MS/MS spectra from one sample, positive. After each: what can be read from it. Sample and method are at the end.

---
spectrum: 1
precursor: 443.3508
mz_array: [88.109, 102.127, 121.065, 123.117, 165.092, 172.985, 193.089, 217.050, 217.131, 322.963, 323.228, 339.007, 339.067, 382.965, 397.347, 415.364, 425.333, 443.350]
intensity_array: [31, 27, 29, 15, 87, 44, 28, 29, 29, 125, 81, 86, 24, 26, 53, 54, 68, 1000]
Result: Precursor loses CH2O2 to 397.347. Small ions: 123.117 C9H15+, 102.127 C6H16N+. RT 3.8 min.

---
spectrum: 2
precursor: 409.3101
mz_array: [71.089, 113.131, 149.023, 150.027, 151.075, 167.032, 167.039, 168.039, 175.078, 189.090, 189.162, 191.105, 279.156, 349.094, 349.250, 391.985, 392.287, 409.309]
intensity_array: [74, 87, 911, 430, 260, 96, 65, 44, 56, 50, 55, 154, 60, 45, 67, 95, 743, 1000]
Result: Precursor loses NH3 to 392.287. Small ions: 113.131 C8H17+. RT 3.5 min.

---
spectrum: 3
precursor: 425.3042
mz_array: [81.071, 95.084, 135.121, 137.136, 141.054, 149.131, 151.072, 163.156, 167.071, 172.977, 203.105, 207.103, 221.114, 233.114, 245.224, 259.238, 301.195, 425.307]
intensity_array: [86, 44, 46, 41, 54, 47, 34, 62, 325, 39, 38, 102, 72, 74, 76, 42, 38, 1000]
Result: C28H41O3+; most likely C28H40O3 as [M+H]+. No structure assigned. RT 3.8 min.

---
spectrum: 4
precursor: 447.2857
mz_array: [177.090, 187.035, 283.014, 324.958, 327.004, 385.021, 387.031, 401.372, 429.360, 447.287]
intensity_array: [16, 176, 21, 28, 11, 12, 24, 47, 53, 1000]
label: ["C9H14NaO2+", "C9H8NaO3+", null, null, null, null, null, null, null, "C28H40NaO3+ precursor"]
Result: C28H40NaO3+; most likely C28H40O3 as [M+Na]+. No structure assigned. This ion alone may not settle the call. RT 3.8 min.

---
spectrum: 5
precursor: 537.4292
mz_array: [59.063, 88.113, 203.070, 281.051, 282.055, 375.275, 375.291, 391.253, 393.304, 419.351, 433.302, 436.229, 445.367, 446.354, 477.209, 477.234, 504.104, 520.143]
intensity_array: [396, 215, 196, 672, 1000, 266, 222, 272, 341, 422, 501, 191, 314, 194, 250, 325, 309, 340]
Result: Small ions: 88.113 C5H14N+. RT 4.1 min.

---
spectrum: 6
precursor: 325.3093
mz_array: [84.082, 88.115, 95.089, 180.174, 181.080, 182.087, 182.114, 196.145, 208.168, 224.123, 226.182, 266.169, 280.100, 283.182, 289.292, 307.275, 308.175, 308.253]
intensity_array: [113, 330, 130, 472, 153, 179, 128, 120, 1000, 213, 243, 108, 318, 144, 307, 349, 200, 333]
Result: Small ions: 84.082 C5H10N+. RT 3.6 min.

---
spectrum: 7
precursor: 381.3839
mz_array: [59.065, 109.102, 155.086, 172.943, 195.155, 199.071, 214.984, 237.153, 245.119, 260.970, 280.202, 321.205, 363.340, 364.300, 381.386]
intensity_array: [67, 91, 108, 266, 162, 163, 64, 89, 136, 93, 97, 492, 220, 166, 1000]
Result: Small ions: 155.086 C12H11+, 109.102 C8H13+. RT 3.7 min.

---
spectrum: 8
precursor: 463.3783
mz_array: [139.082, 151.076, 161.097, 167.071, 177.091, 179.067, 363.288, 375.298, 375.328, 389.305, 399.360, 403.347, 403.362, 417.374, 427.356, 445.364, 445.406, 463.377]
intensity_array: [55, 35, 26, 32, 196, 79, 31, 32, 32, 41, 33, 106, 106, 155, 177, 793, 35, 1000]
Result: Precursor loses 2 H2O to 427.356, CH2O2 to 417.374. RT 3.4 min.

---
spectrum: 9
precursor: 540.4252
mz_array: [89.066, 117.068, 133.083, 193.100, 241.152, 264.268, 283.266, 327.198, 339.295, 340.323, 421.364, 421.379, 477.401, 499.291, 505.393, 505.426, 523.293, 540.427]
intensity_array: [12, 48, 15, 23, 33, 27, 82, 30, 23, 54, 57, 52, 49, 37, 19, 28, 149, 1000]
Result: Tentative composition C31H58NO6+. RT 3.8 min.

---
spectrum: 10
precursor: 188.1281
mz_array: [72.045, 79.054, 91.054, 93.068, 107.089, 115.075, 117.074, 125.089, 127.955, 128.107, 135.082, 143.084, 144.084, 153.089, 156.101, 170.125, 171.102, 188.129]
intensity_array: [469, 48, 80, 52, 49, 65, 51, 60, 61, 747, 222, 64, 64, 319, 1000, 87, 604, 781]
label: ["C3H6NO+ (loss of C6H12O2)", "C6H7+ (loss of C3H11NO3)", "C7H7+ (loss of C2H11NO3)", null, null, "C6H11O2+ (loss of C3H7NO)", null, null, null, "C7H14NO+ (loss of C2H4O2)", "C9H11O+ (loss of 2 H2O + NH3)", null, null, null, null, null, "C9H15O3+ (loss of NH3)", "C9H18NO3+ precursor"]
Result: Tentative composition C9H18NO3+. The call may need more than this one scan. RT 3.8 min.

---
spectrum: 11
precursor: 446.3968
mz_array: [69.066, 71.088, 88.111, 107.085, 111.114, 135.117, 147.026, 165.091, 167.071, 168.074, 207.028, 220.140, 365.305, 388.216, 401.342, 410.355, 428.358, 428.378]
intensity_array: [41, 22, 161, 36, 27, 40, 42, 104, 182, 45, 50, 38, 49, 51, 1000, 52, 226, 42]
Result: Ranked ion formulas (unconfirmed): C29H52NO2+ (score 0.50, explains 44%). The first would be C29H51NO2 as [M+H]+. If C29H52NO2+: fragments: 401.342 C27H45O2+, 165.091 C10H13O2+, 135.117 C10H15+, 88.111 C5H14N+. Precursor loses C2H7N to 401.342. RT 3.7 min.

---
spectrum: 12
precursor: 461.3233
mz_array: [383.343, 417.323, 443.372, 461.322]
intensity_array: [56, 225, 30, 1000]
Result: Ion formula C26H46NaO5+; adduct and structure open. This ion alone may not settle the call. RT 3.9 min.

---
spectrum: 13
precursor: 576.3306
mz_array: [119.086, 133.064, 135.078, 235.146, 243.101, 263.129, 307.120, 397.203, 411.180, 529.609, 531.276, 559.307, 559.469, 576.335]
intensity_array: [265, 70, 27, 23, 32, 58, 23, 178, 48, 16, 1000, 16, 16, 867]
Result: Ranked ion formulas (unconfirmed): C27H50N3O8S+ (score 0.16, explains 93%). Precursor loses C2H7N to 531.276. Small ions: 119.086 C9H11+. RT 3.5 min.

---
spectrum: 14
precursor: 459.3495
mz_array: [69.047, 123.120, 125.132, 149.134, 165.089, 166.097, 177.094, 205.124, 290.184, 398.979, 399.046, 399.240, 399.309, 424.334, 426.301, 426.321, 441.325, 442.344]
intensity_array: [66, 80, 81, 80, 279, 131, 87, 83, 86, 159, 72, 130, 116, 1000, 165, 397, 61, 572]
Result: Small ions: 125.132 C9H17+. RT 3.9 min.

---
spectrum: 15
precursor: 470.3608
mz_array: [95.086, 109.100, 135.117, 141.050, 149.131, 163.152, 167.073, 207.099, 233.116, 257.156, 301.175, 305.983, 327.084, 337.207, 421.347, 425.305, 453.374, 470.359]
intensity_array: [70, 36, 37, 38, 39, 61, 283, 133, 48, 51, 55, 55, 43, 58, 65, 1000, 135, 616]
label: ["C7H11+", null, null, null, null, null, null, null, "C14H17O3+", "C17H21O2+", null, null, null, null, null, "C28H41O3+ (loss of C2H7N)", null, "C30H48NO3+ precursor"]
Result: Tentative composition C30H48NO3+. RT 3.8 min.

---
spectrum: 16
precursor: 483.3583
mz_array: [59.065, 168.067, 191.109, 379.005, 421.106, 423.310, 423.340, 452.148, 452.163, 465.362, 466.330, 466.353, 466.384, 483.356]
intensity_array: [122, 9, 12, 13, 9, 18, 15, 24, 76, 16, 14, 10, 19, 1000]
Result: Precursor loses NH3 to 466.330, C2H4O2 to 423.340. RT 3.7 min.

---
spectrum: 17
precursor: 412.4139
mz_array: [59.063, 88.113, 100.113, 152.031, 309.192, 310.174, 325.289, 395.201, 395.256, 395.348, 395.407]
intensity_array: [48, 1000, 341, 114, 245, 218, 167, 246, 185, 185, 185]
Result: Tentative composition C26H54NO2+. RT 4.0 min.

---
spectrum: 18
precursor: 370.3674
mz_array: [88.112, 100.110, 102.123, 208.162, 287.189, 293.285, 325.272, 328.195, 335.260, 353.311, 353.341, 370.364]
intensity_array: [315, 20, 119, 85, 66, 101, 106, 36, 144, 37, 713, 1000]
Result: Ranked ion formulas (unconfirmed): C23H48NO2+ (score 0.73, explains 45%). The first would be C23H47NO2 as [M+H]+. If C23H48NO2+: assigned ions: 353.341 C23H45O2+, 293.285 C20H37O+, 88.112 C5H14N+. Precursor loses NH3 to 353.341. RT 4.0 min.

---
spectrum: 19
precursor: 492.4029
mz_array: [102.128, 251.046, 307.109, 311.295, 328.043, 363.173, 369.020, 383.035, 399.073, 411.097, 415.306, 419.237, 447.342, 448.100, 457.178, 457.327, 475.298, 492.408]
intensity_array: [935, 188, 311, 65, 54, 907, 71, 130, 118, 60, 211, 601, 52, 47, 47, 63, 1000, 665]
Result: Tentative composition C30H54NO4+. The call may need more than this one scan. Some main peaks are unassigned, so the spectrum may be mixed. RT 3.8 min.

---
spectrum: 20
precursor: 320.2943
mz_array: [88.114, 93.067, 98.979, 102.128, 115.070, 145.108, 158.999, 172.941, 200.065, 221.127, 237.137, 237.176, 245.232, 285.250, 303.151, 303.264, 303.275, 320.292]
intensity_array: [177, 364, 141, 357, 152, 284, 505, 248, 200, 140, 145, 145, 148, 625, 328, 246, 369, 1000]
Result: Small ions: 102.128 C6H16N+. RT 3.4 min.

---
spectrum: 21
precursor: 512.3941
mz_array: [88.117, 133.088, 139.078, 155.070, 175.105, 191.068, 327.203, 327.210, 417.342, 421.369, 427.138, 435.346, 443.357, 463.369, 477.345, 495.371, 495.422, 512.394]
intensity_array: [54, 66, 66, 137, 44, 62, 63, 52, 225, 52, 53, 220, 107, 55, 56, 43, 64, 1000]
label: [null, null, null, "C8H11O3+", null, null, null, null, null, "C27H49O3+ (loss of C2H5NO3)", null, "C27H47O4+ (loss of C2H7NO2)", null, null, null, "C29H51O6+ (loss of NH3)", null, "C29H54NO6+ precursor"]
Result: Tentative composition C29H54NO6+. RT 4.0 min.

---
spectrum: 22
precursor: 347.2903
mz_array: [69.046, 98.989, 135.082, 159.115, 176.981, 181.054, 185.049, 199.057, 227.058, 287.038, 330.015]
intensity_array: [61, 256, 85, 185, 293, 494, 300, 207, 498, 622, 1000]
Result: Ion formula C21H40NaO2+; adduct and structure open. This ion alone may not settle the call. RT 3.9 min.

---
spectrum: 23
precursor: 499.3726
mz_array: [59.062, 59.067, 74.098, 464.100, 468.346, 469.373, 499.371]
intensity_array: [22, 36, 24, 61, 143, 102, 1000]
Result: Small ions: 74.098 C4H12N+, 59.062 C2H7N2+. RT 3.8 min.

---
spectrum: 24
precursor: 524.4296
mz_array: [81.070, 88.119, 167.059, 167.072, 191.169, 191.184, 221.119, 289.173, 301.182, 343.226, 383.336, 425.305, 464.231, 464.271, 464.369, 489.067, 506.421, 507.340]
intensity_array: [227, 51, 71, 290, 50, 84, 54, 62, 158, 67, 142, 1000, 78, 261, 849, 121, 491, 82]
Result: Tentative composition C31H58NO5+. RT 3.8 min.

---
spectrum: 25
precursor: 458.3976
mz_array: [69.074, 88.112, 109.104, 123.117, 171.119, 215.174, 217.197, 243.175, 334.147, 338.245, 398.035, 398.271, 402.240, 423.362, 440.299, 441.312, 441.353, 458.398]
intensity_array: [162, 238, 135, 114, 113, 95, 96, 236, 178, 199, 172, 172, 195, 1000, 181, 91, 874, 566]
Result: Tentative composition C30H52NO2+. RT 3.6 min.

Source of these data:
Species: Homo sapiens
Sample: dose: 1 uM; material: white adipose tissue; time: 7 days; method: positive ion mode
Title: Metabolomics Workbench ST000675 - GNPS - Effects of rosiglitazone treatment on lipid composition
Keywords: Metabolomics Workbench, ST000675, MS analysis
